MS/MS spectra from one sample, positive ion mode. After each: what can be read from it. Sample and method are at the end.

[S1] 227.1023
70.064 33 C4H8N+
84.045 100 C4H6NO+
110.071 7
116.070 66 C5H10NO2+
120.079 13
121.089 5
181.097 5 C9H13N2O2+ (CH2O2 lost)
227.102 7 C10H15N2O4+ precursor
Tentatively PyroGlu-Pro, O=C1CCC(C(=O)N2CCCC2C(=O)O)N1 or a related isomer (C10H14N2O4, [M+H]+). Class: Carboxylic acids and derivatives. It comes off at 0.6 min.
Chance of each structure: PyroGlu-Pro, O=C1CCC(C(=O)N2CCCC2C(=O)O)N1 as [M+H]+, p=0.57; Glu-Pro, NC(CCC(=O)O)C(=O)N1CCCC1C(=O)O as [M+H-H2O]+, p=0.06; something else, p=0.37

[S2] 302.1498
114.055 9 C5H8NO2+
116.070 8 C5H10NO2+
130.065 13 C9H8N+
132.080 33 C9H10N+
133.084 4
142.064 6 C10H8N+
144.080 8 C10H10N+
159.091 100 C10H11N2+
160.093 9
170.059 14 C11H8NO+
[M+H]+ of C16H19N3O3; probably trp-pro, NC(Cc1c[nH]c2ccccc12)C(=O)N1CCCC1C(=O)O or a near isomer. Class: Carboxylic acids and derivatives. It comes off at 3.3 min.
Chance of each structure for C16H19N3O3 [M+H]+: trp-pro, NC(Cc1c[nH]c2ccccc12)C(=O)N1CCCC1C(=O)O, p=0.85; something else, p=0.15

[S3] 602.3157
183.112 13 C9H15N2O2+
200.139 100 C9H18N3O2+
201.139 18
216.095 29 C6H12N6O3+•
228.133 58 C10H18N3O3+
243.134 14
244.093 31
342.178 15
357.176 13
375.185 19
Ion C25H44N7O10+, likely [M+H]+ of C25H43N7O10; structure open. This scan alone may not settle the call. It comes off at 3.4 min.
Chance of each structure for C25H43N7O10 [M+H]+: CC(C)CC(NC(=O)C(CC(C)C)NC(=O)C(CC(N)=O)NC(=O)C(CCC(=O)O)NC(=O)C(N)CC(N)=O)C(=O)O, p=0.13; something else, p=0.87

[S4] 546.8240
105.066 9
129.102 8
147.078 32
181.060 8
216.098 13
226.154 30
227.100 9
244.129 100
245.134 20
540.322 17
By mass alone: 129.102 C6H13N2O+. It comes off at 3.6 min.

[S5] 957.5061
226.115 14
314.171 100
315.177 17
434.205 32
436.258 11 C26H34N3O3+
524.307 9
531.256 11
616.349 12
644.339 26
645.347 10
Ion C45H69N10O13+, likely [M+H]+ of C45H68N10O13; structure open. It comes off at 3.7 min.

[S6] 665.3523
136.075 41 C8H10NO+
240.097 30 C10H14N3O4+
242.149 26 C11H20N3O3+
243.133 47 C11H19N2O4+
249.159 61 C14H21N2O2+
258.107 22 C10H16N3O5+
260.161 22
277.154 37 C15H21N2O3+
371.192 17
622.028 100
Ion C31H49N6O10+, likely [M+H]+ of C31H48N6O10; structure open. Class: Carboxylic acids and derivatives. It comes off at 3.7 min.
Chance of each structure for C31H48N6O10 [M+H]+: CC(C)CC(NC(=O)C(CCC(N)=O)NC(=O)C(CCC(=O)O)NC(=O)C(CC(C)C)NC(=O)C(N)Cc1ccc(O)cc1)C(=O)O (in silico), p=0.07; CCC(C)C(NC(=O)C(CCC(N)=O)NC(=O)C(CCC(=O)O)NC(=O)C(CC(C)C)NC(=O)C(N)Cc1ccc(O)cc1)C(=O)O (in silico), p=0.04; CCC(C)C(NC(=O)C(N)Cc1ccc(O)cc1)C(=O)NC(CCC(=O)O)C(=O)NC(CCC(N)=O)C(=O)NC(CC(C)C)C(=O)O (in silico), p=0.03; something else, p=0.86

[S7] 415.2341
70.066 21
86.097 9 C5H12N+
159.091 11 C10H11N2+
183.149 100 C10H19N2O+
184.152 12
188.070 56 C11H10NO2+
189.073 6
205.096 34 C11H13N2O2+
211.144 21 C11H19N2O2+
318.181 20 C17H24N3O3+ (C5H7NO lost)
Tentatively CCC(C)C(NC(=O)C1CCCN1)C(=O)NC(Cc1c[nH]c2ccccc12)C(=O)O or a related isomer (C22H30N4O4, [M+H]+). It comes off at 4.0 min.
Chance of each structure for C22H30N4O4 [M+H]+: CC(C)CC(NC(=O)C1CCCN1)C(=O)NC(Cc1c[nH]c2ccccc12)C(=O)O, p=0.23; CCC(C)C(NC(=O)C1CCCN1)C(=O)NC(Cc1c[nH]c2ccccc12)C(=O)O, p=0.10; something else, p=0.67

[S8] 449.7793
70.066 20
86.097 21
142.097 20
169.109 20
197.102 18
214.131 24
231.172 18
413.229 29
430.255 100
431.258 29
By mass alone: 142.097 C6H12N3O+. It comes off at 4.5 min.

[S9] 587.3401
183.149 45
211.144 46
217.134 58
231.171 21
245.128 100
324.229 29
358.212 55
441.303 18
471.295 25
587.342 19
Unknown. It comes off at 4.6 min.

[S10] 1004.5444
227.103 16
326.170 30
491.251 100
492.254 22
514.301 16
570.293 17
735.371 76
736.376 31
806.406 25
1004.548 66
Best ion formula, uncertain: C51H74N9O12+. It comes off at 4.7 min.

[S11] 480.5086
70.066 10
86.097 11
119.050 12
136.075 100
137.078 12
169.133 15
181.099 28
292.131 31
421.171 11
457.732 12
Not annotated. It comes off at 4.9 min.

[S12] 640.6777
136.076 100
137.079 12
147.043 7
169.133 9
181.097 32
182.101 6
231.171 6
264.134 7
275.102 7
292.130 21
By mass alone: 169.133 C9H17N2O+, 136.076 C8H10NO+. Possible markers: 136.076 (tyrosine immonium). It comes off at 4.9 min.

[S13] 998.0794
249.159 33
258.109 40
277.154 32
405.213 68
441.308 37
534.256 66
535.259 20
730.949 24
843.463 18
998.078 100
No confident match or formula. It comes off at 5.0 min.

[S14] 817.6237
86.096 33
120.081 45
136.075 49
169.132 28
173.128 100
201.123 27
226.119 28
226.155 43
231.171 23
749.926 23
By mass alone: 173.128 C8H17N2O2+, 136.075 C8H10NO+, 120.081 C8H10N+, 86.096 C5H12N+. Possible markers: 136.075 (tyrosine immonium), 120.081 (phenylalanine immonium), 86.096 (leucine or isoleucine immonium). It comes off at 5.0 min.

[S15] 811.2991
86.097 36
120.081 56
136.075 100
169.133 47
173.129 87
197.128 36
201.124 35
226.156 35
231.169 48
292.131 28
By mass alone: 120.081 C8H10N+, 86.097 C5H12N+. Possible markers: 120.081 (phenylalanine immonium), 86.097 (leucine or isoleucine immonium). It comes off at 5.1 min.

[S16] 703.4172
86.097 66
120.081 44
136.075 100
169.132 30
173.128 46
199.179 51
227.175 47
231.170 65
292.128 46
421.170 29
By mass alone: 173.128 C8H17N2O2+, 136.075 C8H10NO+, 120.081 C8H10N+. Possible markers: 136.075 (tyrosine immonium), 120.081 (phenylalanine immonium). It comes off at 5.1 min.

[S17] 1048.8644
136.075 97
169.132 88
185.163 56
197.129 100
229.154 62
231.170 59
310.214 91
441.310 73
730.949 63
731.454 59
By mass alone: 136.075 C8H10NO+. Possible markers: 136.075 (tyrosine immonium). It comes off at 5.2 min.

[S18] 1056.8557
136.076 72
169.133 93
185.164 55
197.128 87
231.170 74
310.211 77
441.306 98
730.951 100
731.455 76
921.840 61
By mass alone: 169.133 C9H17N2O+, 136.076 C8H10NO+. Possible markers: 136.076 (tyrosine immonium). It comes off at 5.2 min.

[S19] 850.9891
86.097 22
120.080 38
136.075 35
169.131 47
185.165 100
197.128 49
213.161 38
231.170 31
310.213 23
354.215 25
By mass alone: 136.075 C8H10NO+, 120.080 C8H10N+, 86.097 C5H12N+. Possible markers: 136.075 (tyrosine immonium), 120.080 (phenylalanine immonium), 86.097 (leucine or isoleucine immonium). It comes off at 5.2 min.

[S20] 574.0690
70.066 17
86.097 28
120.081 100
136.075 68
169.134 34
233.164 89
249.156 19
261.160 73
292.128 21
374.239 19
By mass alone: 169.134 C9H17N2O+, 136.075 C8H10NO+, 86.097 C5H12N+, 70.066 C4H8N+. Possible markers: 136.075 (tyrosine immonium), 86.097 (leucine or isoleucine immonium), 70.066 (proline immonium). It comes off at 5.3 min.

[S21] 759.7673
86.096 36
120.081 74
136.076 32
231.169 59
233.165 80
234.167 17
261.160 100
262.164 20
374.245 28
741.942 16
Ranked ion formulas (unconfirmed): C50H99N2O2+, score 0.30. By mass alone: 136.076 C8H10NO+, 120.081 C8H10N+, 86.096 C5H12N+. Possible markers: 136.076 (tyrosine immonium), 120.081 (phenylalanine immonium), 86.096 (leucine or isoleucine immonium). It comes off at 5.3 min.

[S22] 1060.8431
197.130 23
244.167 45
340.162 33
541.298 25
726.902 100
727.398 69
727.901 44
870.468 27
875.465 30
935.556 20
Not annotated. It comes off at 5.4 min.

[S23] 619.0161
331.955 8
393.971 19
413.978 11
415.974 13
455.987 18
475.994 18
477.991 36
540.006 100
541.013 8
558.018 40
Likely inorganic or metal-containing ion. It comes off at 6.1 min.

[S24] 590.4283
89.059 25
133.086 100
177.112 48
209.117 11 C12H17O3+
221.141 12
[M+NH4]+ of C31H56O9; best candidate, uncertain: CCCCCCCCCc1ccc(OCCOCCOCCOCCOCCOCCOCCOCCO)cc1. This scan alone may not settle the call. It comes off at 7.1 min.
Chance of each structure for C31H56O9 [M+NH4]+: CCCCCCCCCc1ccc(OCCOCCOCCOCCOCCOCCOCCOCCO)cc1, p=0.61; something else, p=0.39

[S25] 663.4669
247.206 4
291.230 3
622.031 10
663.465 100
Best ion formula, uncertain: C33H68NaO11+. Another ion of the same compound would help confirm this. It comes off at 8.1 min.

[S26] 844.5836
447.296 3
679.480 3 C41H69NaO4P+
844.582 100 C47H84NNaO8P+ precursor
Best ion formula, uncertain: C47H84NNaO8P+. It comes off at 10.5 min.

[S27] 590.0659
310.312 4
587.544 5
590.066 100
Likely inorganic or metal-containing ion. This scan alone may not settle the call. It comes off at 10.8 min.

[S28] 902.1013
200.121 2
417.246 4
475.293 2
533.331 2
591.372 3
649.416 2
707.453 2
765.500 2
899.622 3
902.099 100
Not annotated. It comes off at 11.1 min.

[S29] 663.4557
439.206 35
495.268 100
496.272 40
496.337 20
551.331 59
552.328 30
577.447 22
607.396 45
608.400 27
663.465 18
Ion formula C42H64O4P+; adduct and structure open. This scan alone may not settle the call. It comes off at 11.8 min.

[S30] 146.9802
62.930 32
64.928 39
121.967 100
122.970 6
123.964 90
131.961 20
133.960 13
Likely inorganic or metal-containing ion. It comes off at 11.9 min.

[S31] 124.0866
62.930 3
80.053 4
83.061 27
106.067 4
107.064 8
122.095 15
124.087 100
Ion formula C6H10N3+; adduct and structure open. It comes off at 13.2 min.

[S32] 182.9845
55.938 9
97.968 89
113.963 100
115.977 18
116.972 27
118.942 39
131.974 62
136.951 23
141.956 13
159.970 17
Likely inorganic or metal-containing ion. It comes off at 13.4 min.

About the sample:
Source given for the study: food fermentation metagenome
Mass spectrometer: maXis
Preparation in this study: Standard ethanol extraction; C18 reversed-phase UHPLC on a Bruker maXis Impact, positive polarity LC-MS/MS.
This injection: extract: ethanol; method: C18 RP-UHPLC, positive, maXis Impact; material: pecorino cheese; food category: Cheese_sheep_hard
Study: GFOP - Food - Plate7 cheese
